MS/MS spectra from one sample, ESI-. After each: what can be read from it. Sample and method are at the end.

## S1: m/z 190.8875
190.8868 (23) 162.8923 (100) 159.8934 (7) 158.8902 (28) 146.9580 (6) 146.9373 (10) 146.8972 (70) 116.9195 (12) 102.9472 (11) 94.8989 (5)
Reads as inorganic or metal-containing ion. Confidence 0.80. The spectrum may be mixed. It comes off at 1320 s. CE 21.5.

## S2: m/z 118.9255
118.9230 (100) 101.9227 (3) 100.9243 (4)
Reads as inorganic or metal-containing ion. This scan alone may not settle the call. Confidence 0.78. The spectrum may be mixed. It comes off at 1320 s. CE 21.5.

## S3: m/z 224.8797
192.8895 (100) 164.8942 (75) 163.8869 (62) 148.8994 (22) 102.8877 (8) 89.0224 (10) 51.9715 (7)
Reads as inorganic or metal-containing ion. Confidence 0.80. It comes off at 1321 s. CE 21.5.

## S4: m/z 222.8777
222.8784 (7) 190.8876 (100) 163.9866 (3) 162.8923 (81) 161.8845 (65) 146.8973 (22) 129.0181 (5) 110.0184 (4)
Reads as inorganic or metal-containing ion. Confidence 0.80. It comes off at 1321 s. CE 21.5.

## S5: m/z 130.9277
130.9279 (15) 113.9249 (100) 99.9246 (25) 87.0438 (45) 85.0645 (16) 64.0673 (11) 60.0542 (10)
Reads as inorganic or metal-containing ion. Confidence 0.80. The spectrum may be mixed. It comes off at 1321 s. CE 21.5.

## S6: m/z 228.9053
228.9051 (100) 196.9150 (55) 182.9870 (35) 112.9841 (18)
Reads as inorganic or metal-containing ion. Confidence 0.80. The spectrum may be mixed. It comes off at 1321 s. CE 21.5.

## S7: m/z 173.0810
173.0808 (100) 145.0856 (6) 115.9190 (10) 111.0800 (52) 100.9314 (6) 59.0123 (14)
Reads as inorganic or metal-containing ion. This scan alone may not settle the call. Confidence 0.78. It comes off at 1321 s. CE 21.5.

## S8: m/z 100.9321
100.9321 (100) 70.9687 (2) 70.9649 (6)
Reads as inorganic or metal-containing ion. This scan alone may not settle the call. Confidence 0.78. It comes off at 1322 s. CE 21.5.

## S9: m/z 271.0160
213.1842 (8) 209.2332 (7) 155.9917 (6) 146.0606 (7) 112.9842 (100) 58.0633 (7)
Reads as inorganic or metal-containing ion. This scan alone may not settle the call. Confidence 0.78. It comes off at 1322 s. CE 21.5.

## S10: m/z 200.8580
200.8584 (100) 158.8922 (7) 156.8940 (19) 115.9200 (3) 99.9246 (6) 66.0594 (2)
Reads as inorganic or metal-containing ion. Confidence 0.80. It comes off at 1322 s. CE 21.5.

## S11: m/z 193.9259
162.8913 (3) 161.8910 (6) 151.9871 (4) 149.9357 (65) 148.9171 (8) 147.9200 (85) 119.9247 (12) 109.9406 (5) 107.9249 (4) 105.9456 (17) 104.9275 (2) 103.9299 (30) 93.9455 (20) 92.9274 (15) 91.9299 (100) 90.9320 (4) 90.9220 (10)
Reads as inorganic or metal-containing ion. Confidence 0.80. It comes off at 1322 s. CE 21.5.

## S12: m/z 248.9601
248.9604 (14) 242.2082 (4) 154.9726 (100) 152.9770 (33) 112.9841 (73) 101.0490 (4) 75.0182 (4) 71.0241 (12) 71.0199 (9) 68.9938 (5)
Reads as inorganic or metal-containing ion. Confidence 0.80. It comes off at 1322 s. CE 21.5.

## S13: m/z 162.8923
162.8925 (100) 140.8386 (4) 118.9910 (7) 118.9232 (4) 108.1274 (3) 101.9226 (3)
Reads as inorganic or metal-containing ion. This scan alone may not settle the call. Confidence 0.78. It comes off at 1322 s. CE 21.5.

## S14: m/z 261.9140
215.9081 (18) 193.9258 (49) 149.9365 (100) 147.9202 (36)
Reads as inorganic or metal-containing ion. Confidence 0.80. It comes off at 1323 s. CE 21.5.

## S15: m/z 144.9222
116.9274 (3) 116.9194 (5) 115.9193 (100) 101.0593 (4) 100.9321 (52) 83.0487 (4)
Reads as inorganic or metal-containing ion. Confidence 0.80. It comes off at 1323 s. CE 21.5.

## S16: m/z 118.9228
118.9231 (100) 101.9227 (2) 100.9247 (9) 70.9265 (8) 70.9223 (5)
Reads as inorganic or metal-containing ion. This scan alone may not settle the call. Confidence 0.78. The spectrum may be mixed. It comes off at 1323 s. CE 21.5.

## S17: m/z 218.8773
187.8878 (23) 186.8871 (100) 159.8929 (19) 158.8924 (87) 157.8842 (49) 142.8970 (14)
Reads as inorganic or metal-containing ion. Confidence 0.80. It comes off at 1323 s. CE 21.5.

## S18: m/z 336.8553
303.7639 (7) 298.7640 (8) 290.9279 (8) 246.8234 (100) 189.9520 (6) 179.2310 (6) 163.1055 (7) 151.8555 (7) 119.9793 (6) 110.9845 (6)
Reads as inorganic or metal-containing ion. Confidence 0.65. It comes off at 1324 s. CE 21.5.

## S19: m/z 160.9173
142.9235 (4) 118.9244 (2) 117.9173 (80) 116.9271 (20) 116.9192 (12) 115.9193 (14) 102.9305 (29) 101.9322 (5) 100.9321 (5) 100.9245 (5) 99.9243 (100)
Reads as inorganic or metal-containing ion. Confidence 0.80. The spectrum may be mixed. It comes off at 1324 s. CE 21.5.

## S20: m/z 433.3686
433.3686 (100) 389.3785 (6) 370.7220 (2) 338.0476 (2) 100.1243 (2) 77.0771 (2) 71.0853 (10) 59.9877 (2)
The ion is C28H49O3-. This scan alone may not settle the call. It comes off at 1324 s. CE 21.5.

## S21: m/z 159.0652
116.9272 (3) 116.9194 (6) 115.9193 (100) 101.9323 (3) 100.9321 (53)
Reads as inorganic or metal-containing ion. Confidence 0.80. The spectrum may be mixed. It comes off at 1324 s. CE 21.5.

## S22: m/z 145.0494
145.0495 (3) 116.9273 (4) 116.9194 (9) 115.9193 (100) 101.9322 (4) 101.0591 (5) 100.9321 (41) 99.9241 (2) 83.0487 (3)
Reads as inorganic or metal-containing ion. Confidence 0.80. The spectrum may be mixed. It comes off at 1325 s. CE 21.5.

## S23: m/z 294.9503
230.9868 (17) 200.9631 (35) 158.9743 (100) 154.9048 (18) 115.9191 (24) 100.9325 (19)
Reads as inorganic or metal-containing ion. Confidence 0.80. It comes off at 1325 s. CE 21.5.

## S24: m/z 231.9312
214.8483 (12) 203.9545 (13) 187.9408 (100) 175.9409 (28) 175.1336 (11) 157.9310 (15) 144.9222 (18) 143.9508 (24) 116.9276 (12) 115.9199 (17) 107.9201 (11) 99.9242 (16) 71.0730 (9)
Reads as inorganic or metal-containing ion. Confidence 0.80. It comes off at 1326 s. CE 21.5.

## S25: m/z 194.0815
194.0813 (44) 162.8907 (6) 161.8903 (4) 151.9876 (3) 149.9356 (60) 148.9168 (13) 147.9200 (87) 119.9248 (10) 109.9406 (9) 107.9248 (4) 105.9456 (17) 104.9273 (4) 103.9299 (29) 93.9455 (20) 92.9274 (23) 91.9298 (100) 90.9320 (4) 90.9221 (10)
Reads as inorganic or metal-containing ion. Confidence 0.80. The spectrum may be mixed. It comes off at 1327 s. CE 21.5.

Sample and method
Organism or sample type: Solanum lycopersicum
MS platform: Thermo Q Exactive Plus Orbitrap
Method: C30 reversed phase, negative mode
Strain: Moneymaker
Extract: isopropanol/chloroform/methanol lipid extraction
Treatment: control (no waterlogging)
Material: roots
Run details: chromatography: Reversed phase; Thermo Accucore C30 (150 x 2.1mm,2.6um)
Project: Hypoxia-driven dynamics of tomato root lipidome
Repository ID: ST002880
